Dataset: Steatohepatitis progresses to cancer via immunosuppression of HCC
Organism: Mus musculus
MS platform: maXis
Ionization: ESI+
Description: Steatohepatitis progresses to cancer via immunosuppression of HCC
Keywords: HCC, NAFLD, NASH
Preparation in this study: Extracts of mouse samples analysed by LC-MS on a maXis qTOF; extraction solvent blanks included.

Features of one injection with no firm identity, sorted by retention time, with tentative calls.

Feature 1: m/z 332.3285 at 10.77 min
332.327/100% [C23H42N+ (precursor)]  119.085/21% [C9H11+]  91.054/8% [C7H7+]  240.270/8%  212.237/4% [C14H30N+]  312.299/4%  117.072/2%  121.107/2%  241.269/2%  252.105/2%  317.296/2%  213.237/2%  319.669/2%  159.114/2%
Best ion formula, uncertain: C23H42N+. A better scan would help confirm this.

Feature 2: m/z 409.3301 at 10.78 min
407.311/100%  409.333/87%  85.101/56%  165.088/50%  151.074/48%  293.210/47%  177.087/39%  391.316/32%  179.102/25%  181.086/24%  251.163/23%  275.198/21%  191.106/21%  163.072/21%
Precursor loses H2O to 391.316. Small ions: 85.101 C6H13+.

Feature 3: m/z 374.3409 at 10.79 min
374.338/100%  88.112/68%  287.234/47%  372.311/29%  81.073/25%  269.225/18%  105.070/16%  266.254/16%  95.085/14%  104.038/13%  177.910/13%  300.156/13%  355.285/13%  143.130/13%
Small ions: 95.085 C7H11+, 88.112 C5H14N+.
